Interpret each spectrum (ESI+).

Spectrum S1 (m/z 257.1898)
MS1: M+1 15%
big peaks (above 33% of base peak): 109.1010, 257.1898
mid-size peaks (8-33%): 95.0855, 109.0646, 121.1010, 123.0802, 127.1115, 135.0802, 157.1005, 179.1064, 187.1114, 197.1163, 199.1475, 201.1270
Precursor loses C4H8 to 201.1270. Small ions: 157.1005 C12H13+, 109.1010 C8H13+, 95.0855 C7H11+. It comes off at 250 s. Collision energy 32.

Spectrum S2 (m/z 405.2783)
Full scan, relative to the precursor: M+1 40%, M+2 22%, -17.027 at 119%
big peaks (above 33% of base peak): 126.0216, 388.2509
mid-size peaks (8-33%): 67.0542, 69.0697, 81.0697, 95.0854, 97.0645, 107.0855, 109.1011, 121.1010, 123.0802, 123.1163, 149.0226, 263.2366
A weak lead: FA 18:2 amide of taurine, C20H37NO4S, [M+NH4]+. (p = 0.69). It comes off at 242 s. Collision energy 32.
Fragment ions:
m/z 67.0542 C5H7+
m/z 69.0697 C5H9+
m/z 81.0697 C6H9+
m/z 95.0854 C7H11+
m/z 97.0645 C6H9O+
m/z 107.0855 C8H11+
m/z 109.1011 C8H13+
m/z 126.0216 C2H8NO3S+
m/z 149.0226 C8H5O3+
m/z 263.2366 C18H31O+
m/z 388.2509 C20H38NO4S+ loss of NH3

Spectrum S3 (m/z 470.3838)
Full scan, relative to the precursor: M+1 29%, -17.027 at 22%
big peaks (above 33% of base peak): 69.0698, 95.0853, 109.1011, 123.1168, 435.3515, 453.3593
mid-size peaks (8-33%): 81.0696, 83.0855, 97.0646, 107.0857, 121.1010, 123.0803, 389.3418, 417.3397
Likely formula C27H48O5 ([M+NH4]+, ion C27H52NO5+). (p = 0.83). It comes off at 263 s. Collision energy 32.
Fragment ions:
m/z 69.0698 C5H9+
m/z 81.0696 C6H9+
m/z 83.0855 C6H11+
m/z 95.0853 C7H11+
m/z 97.0646 C6H9O+
m/z 107.0857 C8H11+
m/z 109.1011 C8H13+
m/z 389.3418 C26H45O2+ loss of CH7NO3
m/z 453.3593 C27H49O5+ loss of NH3

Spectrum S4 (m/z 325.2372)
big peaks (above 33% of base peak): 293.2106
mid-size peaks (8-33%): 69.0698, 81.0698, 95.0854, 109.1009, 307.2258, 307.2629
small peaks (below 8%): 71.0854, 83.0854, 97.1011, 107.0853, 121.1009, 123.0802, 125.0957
Likely formula C19H32O4 ([M+H]+, ion C19H33O4+). (p = 0.79) The spectrum may be mixed. It comes off at 245 s. Collision energy 32.
Fragment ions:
m/z 69.0698 C5H9+
m/z 71.0854 C5H11+
m/z 81.0698 C6H9+
m/z 83.0854 C6H11+
m/z 95.0854 C7H11+
m/z 97.1011 C7H13+
m/z 107.0853 C8H11+
m/z 109.1009 C8H13+
m/z 125.0957 C8H13O+
m/z 293.2106 C18H29O3+ loss of CH4O
m/z 307.2258 C19H31O3+ loss of H2O

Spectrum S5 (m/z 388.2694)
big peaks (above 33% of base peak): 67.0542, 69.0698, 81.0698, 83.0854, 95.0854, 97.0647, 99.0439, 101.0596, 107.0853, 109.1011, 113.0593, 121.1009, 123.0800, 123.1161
Likely formula C20H34O6 ([M+NH4]+, ion C20H38NO6+). (p = 0.85) The spectrum may be mixed. It comes off at 229 s. Collision energy 32.
Fragment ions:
m/z 67.0542 C5H7+
m/z 69.0698 C5H9+
m/z 81.0698 C6H9+
m/z 83.0854 C6H11+
m/z 95.0854 C7H11+
m/z 97.0647 C6H9O+
m/z 99.0439 C5H7O2+
m/z 101.0596 C5H9O2+
m/z 107.0853 C8H11+
m/z 109.1011 C8H13+
m/z 113.0593 C6H9O2+

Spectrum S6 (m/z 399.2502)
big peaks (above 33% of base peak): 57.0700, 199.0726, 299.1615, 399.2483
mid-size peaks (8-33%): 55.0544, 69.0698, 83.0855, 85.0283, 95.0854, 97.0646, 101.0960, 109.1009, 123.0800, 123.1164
Likely Tri(butoxyethyl)phosphate, CCCCOCCOP(=O)(OCCOCCCC)OCCOCCCC (C18H39O7P, [M+H]+). (p = 0.80) The spectrum may be mixed. It comes off at 245 s. Collision energy 32.
Fragment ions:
m/z 55.0544 C4H7+
m/z 57.0700 C4H9+ from *CCCC
m/z 69.0698 C5H9+
m/z 83.0855 C6H11+
m/z 85.0283 C4H5O2+
m/z 95.0854 C7H11+
m/z 97.0646 C6H9O+
m/z 101.0960 C6H13O+ from *CCOCCCC
m/z 109.1009 C8H13+
m/z 199.0726 C6H16O5P+
m/z 299.1615 C12H28O6P+ from *OP(=O)(OCCOCCCC)OCCOCCCC
m/z 399.2483 C18H40O7P+ (precursor)
Possible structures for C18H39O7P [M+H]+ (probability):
80% Tri(butoxyethyl)phosphate, CCCCOCCOP(=O)(OCCOCCCC)OCCOCCCC
20% other

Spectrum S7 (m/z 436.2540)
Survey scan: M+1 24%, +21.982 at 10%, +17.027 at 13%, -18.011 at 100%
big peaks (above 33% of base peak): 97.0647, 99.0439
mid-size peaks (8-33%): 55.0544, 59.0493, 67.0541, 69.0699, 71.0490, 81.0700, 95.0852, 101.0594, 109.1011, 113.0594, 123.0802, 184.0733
Likely formula C20H34O9 ([M+NH4]+, ion C20H38NO9+). (p = 0.83). It comes off at 247 s. Collision energy 32.
Fragment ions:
m/z 55.0544 C4H7+
m/z 59.0493 C3H7O+
m/z 67.0541 C5H7+
m/z 69.0699 C5H9+
m/z 71.0490 C4H7O+
m/z 81.0700 C6H9+
m/z 95.0852 C7H11+
m/z 97.0647 C6H9O+
m/z 99.0439 C5H7O2+
m/z 101.0594 C5H9O2+
m/z 109.1011 C8H13+
m/z 113.0594 C6H9O2+
m/z 184.0733 C9H12O4+•

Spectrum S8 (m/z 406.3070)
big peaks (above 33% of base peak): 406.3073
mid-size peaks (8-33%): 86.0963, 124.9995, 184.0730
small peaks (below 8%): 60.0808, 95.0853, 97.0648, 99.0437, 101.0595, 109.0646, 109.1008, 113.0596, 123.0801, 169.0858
Ion formula probably C21H45NO4P+. (p = 0.80) The spectrum may be mixed. It comes off at 238 s. Collision energy 32.
Fragment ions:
m/z 60.0808 C3H10N+
m/z 86.0963 C5H12N+
m/z 95.0853 C7H11+
m/z 97.0648 C6H9O+
m/z 109.0646 C7H9O+
m/z 109.1008 C8H13+
m/z 124.9995 C2H6O4P+
m/z 184.0730 C5H15NO4P+
m/z 406.3073 C21H45NO4P+ (precursor)

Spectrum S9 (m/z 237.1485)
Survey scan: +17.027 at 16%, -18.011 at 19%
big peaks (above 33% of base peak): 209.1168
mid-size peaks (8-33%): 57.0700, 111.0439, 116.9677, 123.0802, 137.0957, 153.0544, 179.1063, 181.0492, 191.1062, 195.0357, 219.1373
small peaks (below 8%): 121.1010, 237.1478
Likely formula C14H20O3 ([M+H]+, ion C14H21O3+). (p = 0.73). It comes off at 239 s. Collision energy 32.
Fragment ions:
m/z 57.0700 C4H9+
m/z 111.0439 C6H7O2+
m/z 137.0957 C9H13O+
m/z 153.0544 C8H9O3+ loss of C6H12
m/z 179.1063 C11H15O2+ loss of C3H6O
m/z 191.1062 C12H15O2+ loss of C2H6O
m/z 209.1168 C12H17O3+ loss of C2H4
m/z 219.1373 C14H19O2+ loss of H2O
m/z 237.1478 C14H21O3+ (precursor)
Possible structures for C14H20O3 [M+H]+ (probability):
11% CC(=O)C=C(C)C12OOC(C=C1C)CC2(C)C
89% other

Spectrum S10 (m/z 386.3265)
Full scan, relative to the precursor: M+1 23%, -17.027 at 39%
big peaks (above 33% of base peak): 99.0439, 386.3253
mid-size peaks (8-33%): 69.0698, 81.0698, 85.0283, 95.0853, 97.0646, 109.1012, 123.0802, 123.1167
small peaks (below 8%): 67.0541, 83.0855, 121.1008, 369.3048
Likely formula C22H40O4 ([M+NH4]+, ion C22H44NO4+). (p = 0.83). It comes off at 263 s. Collision energy 32.
Fragment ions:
m/z 67.0541 C5H7+
m/z 69.0698 C5H9+
m/z 81.0698 C6H9+
m/z 83.0855 C6H11+
m/z 85.0283 C4H5O2+
m/z 95.0853 C7H11+
m/z 97.0646 C6H9O+
m/z 99.0439 C5H7O2+
m/z 109.1012 C8H13+
m/z 386.3253 C22H44NO4+ (precursor)

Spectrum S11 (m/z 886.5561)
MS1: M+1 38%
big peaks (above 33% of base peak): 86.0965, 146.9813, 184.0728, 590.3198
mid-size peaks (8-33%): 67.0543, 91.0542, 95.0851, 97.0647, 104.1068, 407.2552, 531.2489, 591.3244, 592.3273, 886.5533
Small ions: 104.1068 C5H14NO+, 95.0851 C7H11+, 91.0542 C7H7+, 86.0965 C5H12N+, 67.0543 C5H7+. It comes off at 238 s. Collision energy 32.

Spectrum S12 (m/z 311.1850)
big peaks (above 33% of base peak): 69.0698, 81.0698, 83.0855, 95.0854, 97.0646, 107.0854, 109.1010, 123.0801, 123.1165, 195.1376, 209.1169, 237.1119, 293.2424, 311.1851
Ion formula probably C17H27O5+. (p = 0.59) The spectrum may be mixed. It comes off at 239 s. Collision energy 32.
Fragment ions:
m/z 69.0698 C5H9+
m/z 81.0698 C6H9+
m/z 83.0855 C6H11+
m/z 95.0854 C7H11+
m/z 97.0646 C6H9O+
m/z 107.0854 C8H11+
m/z 109.1010 C8H13+
m/z 195.1376 C12H19O2+
m/z 209.1169 C12H17O3+
m/z 237.1119 C13H17O4+ loss of C4H10O
m/z 311.1851 C17H27O5+ (precursor)

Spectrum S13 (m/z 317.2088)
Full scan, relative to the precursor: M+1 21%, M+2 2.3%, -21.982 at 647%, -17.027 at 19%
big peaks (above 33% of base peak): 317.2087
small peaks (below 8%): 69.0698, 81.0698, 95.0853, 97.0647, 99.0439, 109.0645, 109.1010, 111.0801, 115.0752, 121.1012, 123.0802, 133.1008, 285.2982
Small ions: 133.1008 C10H13+, 109.1010 C8H13+, 95.0853 C7H11+, 81.0698 C6H9+, 69.0698 C5H9+. It comes off at 234 s. Collision energy 32.

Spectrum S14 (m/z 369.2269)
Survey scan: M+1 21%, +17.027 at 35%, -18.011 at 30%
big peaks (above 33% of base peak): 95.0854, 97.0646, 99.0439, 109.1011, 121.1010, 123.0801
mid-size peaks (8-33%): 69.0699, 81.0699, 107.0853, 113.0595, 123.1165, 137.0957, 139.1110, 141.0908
Likely formula C20H32O6 ([M+H]+, ion C20H33O6+). (p = 0.80). It comes off at 243 s. Collision energy 32.
Fragment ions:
m/z 69.0699 C5H9+
m/z 81.0699 C6H9+
m/z 95.0854 C7H11+
m/z 97.0646 C6H9O+
m/z 99.0439 C5H7O2+
m/z 107.0853 C8H11+
m/z 109.1011 C8H13+
m/z 113.0595 C6H9O2+
m/z 137.0957 C9H13O+
m/z 139.1110 C9H15O+
m/z 141.0908 C8H13O2+

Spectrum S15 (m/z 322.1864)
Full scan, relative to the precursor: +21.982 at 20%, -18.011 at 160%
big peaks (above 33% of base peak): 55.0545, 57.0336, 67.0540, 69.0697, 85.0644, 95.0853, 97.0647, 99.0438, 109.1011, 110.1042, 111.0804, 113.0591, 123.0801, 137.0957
Likely formula C14H24O7 ([M+NH4]+, ion C14H28NO7+). (p = 0.74). It comes off at 268 s. Collision energy 32.
Fragment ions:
m/z 55.0545 C4H7+
m/z 57.0336 C3H5O+
m/z 67.0540 C5H7+
m/z 69.0697 C5H9+
m/z 85.0644 C5H9O+
m/z 95.0853 C7H11+
m/z 97.0647 C6H9O+
m/z 99.0438 C5H7O2+
m/z 109.1011 C8H13+
m/z 111.0804 C7H11O+
m/z 113.0591 C6H9O2+
m/z 137.0957 C9H13O+

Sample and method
Sample origin: Mus musculus
Acquired on: Thermo Q Exactive HF hybrid Orbitrap
Medium: standard chow diet
Material: liver
Data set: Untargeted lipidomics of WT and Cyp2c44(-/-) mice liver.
